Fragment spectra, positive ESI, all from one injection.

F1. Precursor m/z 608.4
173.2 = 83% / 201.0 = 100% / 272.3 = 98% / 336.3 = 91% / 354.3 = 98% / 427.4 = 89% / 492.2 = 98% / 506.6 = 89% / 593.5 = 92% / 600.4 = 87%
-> Best ion formula, uncertain: C31H63NO8P+. Retention 10.5 min.

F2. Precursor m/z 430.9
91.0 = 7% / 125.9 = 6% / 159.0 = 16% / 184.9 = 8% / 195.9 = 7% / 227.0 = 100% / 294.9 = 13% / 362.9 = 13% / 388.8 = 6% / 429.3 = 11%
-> Reads as inorganic or metal-containing ion. A better scan would help confirm this. Retention 11.4 min.

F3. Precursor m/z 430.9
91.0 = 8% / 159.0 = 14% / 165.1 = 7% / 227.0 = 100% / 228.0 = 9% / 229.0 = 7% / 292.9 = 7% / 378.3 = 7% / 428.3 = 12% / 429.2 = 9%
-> Reads as inorganic or metal-containing ion. Retention 12.4 min.

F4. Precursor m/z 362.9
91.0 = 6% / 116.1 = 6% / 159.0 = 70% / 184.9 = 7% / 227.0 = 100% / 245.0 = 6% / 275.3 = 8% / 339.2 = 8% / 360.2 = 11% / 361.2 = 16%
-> Reads as inorganic or metal-containing ion. A better scan would help confirm this. Retention 10.6 min.

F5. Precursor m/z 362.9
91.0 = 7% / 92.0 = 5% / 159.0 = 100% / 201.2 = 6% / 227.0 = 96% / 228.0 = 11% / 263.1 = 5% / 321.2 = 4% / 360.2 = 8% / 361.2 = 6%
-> Reads as inorganic or metal-containing ion. Retention 11.7 min.

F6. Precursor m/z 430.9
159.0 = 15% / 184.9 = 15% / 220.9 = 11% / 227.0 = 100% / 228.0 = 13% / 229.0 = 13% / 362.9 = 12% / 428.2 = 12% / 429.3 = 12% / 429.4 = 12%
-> Reads as inorganic or metal-containing ion. A better scan would help confirm this. Retention 10.8 min.

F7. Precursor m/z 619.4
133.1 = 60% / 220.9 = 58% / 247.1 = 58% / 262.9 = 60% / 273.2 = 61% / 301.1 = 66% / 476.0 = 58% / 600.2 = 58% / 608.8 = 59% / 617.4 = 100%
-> Best ion formula, uncertain: C36H57Cl2N2O2+. This ion alone may not settle the call. Retention 6.5 min.

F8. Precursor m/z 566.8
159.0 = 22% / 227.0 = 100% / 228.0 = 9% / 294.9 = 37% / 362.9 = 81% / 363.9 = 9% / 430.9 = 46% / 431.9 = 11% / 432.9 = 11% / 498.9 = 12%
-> Reads as inorganic or metal-containing ion. Retention 12.1 min.

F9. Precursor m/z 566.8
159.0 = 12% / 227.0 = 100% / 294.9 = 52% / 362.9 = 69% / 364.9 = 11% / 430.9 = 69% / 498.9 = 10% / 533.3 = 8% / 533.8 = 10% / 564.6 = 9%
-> Reads as inorganic or metal-containing ion. Retention 12.2 min.

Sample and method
Source: Cyanobacteria
Instrument: maXis
Preparation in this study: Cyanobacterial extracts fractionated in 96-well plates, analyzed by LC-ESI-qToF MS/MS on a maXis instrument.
Method: LC-ESI-qToF MS/MS, maXis
Dataset: Cyanobacteria
Repository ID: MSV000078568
